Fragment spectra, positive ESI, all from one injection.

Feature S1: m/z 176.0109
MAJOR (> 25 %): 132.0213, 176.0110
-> Ion C7H7KNO2+, likely [M+K]+ of C7H7NO2; structure open. Another ion of the same compound would help confirm this.
Peaks: 132.0213: C6H7KN+ loss of CO2; 176.0110: precursor

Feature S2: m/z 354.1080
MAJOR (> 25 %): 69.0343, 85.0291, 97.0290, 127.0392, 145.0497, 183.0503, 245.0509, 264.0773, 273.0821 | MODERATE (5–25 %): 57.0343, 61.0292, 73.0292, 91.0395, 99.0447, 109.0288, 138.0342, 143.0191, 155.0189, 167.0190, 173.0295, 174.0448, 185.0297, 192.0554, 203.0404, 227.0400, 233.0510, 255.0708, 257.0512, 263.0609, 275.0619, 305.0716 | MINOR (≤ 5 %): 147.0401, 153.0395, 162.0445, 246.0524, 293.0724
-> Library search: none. No formula scored well. Losses from the precursor: C6H10O5 to 192.0554, C6H12O6 to 174.0448. By mass alone: 145.0497 C6H9O4+, 127.0392 C6H7O3+, 109.0288 C6H5O2+, 99.0447 C5H7O2+, 97.0290 C5H5O2+, 91.0395 C3H7O3+.

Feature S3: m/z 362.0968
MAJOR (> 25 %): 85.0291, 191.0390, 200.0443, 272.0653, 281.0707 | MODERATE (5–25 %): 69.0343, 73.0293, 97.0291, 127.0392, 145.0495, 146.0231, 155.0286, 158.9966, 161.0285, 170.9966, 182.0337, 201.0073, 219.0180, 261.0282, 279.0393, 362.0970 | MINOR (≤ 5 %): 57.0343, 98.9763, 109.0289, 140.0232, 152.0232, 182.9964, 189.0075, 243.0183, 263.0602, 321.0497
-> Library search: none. No formula scored well. Losses from the precursor: C6H10O5 to 200.0443, C6H12O6 to 182.0337. By mass alone: 127.0392 C6H7O3+, 97.0291 C5H5O2+.

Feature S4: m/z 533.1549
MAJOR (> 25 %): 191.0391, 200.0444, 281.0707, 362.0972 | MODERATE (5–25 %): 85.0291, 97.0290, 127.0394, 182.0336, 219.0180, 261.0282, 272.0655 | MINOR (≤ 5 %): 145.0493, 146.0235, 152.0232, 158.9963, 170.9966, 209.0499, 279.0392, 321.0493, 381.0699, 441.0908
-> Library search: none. No formula scored well. By mass alone: 127.0394 C6H7O3+, 97.0290 C5H5O2+.

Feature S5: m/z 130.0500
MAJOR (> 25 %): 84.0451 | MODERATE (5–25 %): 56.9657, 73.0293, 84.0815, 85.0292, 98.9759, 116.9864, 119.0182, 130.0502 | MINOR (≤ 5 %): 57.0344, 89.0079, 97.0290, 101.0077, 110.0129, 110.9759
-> Ion C5H8NO3+, likely [M+H]+ of C5H7NO3; structure open.
Ranked candidates: Pyroglutamic acid, O=C1CCC(C(=O)O)N1 as [M+H]+ 11%; 4-hydroxy-2,3-dihydro-1H-pyrrole-2-carboxylic acid, O=C(O)C1CC(O)=CN1 as [M+H]+ 10%; glutamic acid, NC(CCC(=O)O)C(=O)O as [M+H-H2O]+ 9%; 3,4-dihydro-2H-1,4-oxazine-3-carboxylic acid, O=C(O)C1COC=CN1 as [M+H]+ 7%; something else 63%
Peaks: 73.0293: C3H5O2+ loss of C2H3NO; 84.0451: C4H6NO+ loss of CH2O2; 85.0292: C4H5O2+ loss of CH3NO; 130.0502: precursor

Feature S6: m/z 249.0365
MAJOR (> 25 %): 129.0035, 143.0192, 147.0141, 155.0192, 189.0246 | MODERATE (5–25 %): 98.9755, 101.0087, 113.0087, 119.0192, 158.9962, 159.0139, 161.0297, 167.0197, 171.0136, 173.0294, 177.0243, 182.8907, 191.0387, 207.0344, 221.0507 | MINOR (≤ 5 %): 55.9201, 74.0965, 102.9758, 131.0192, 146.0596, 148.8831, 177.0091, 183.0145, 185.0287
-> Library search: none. Formula candidates: C5H14O9P+ (score 0.29, explains 54%).

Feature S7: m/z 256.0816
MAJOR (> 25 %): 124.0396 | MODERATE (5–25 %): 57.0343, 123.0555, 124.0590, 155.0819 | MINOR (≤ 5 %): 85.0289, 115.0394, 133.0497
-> Likely ribosylnicotinic acid, O=C([O-])c1ccc[n+](C2OC(CO)C(O)C2O)c1 (C11H14NO6, [M]+).
Ranked candidates for C11H13NO6 [M]+: ribosylnicotinic acid, O=C([O-])c1ccc[n+](C2OC(CO)C(O)C2O)c1 81%; something else 19%
Peaks: 57.0343: C3H5O+ loss of C8H9NO5; 85.0289: C4H5O2+ loss of C7H9NO4; 115.0394: C5H7O3+ loss of C6H7NO3; 124.0396: C6H6NO2+ from *[n+]1cccc(C(=O)[O-])c1; 133.0497: C5H9O4+ from *C1OC(CO)C(O)C1O

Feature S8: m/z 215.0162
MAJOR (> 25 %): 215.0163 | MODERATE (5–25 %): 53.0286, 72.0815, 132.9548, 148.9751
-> Ion formula C6H8NaO7+; adduct and structure open. Another ion of the same compound would help confirm this.

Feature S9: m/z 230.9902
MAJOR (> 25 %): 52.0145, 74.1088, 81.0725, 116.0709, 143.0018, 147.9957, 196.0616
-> Ion formula C6H8KO7+; adduct and structure open. Another ion of the same compound would help confirm this. Some main peaks are unassigned, so the spectrum may be mixed.

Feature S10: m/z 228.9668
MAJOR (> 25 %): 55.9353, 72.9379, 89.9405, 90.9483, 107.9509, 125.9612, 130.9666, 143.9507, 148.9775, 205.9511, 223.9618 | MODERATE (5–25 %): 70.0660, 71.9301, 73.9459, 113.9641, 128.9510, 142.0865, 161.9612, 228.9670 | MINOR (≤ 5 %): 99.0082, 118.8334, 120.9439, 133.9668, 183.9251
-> Reads as inorganic or metal-containing ion.

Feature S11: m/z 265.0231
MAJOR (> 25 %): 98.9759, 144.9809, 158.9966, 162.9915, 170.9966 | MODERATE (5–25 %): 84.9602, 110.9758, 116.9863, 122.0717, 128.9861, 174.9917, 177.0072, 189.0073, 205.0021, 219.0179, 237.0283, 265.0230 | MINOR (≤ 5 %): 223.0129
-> Reads as calcium adduct ion (CaC7H13O8+).

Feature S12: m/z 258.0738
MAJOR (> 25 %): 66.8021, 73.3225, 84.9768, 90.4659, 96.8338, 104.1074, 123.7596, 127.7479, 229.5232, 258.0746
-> Ion formula C9H17KNO5+; adduct and structure open. Another ion of the same compound would help confirm this. Some main peaks are unassigned, so the spectrum may be mixed.

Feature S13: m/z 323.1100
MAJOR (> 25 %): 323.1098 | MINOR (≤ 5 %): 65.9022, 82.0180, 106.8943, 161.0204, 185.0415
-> [M+Na]+ of C14H20O7; a weak lead is Salidroside, OCC1OC(OCCc2ccc(O)cc2)C(O)C(O)C1O or something close to it. Another ion of the same compound would help confirm this.
Peaks: 161.0204: C7H6NaO3+ loss of C7H14O4; 185.0415: C6H10NaO5+ loss of C8H10O2; 323.1098: precursor

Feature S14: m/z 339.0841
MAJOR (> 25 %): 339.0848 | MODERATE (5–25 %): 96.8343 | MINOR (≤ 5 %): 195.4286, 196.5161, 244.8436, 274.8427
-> Ion formula C14H20KO7+; adduct and structure open. Another ion of the same compound would help confirm this.

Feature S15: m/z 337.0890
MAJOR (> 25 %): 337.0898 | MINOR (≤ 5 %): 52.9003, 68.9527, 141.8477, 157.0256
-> Ion formula C14H18NaO8+; adduct and structure open. Another ion of the same compound would help confirm this.

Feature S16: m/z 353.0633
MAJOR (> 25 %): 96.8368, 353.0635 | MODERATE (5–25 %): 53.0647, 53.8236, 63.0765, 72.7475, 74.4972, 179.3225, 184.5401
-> Ion formula C14H18KO8+; adduct and structure open. Another ion of the same compound would help confirm this.
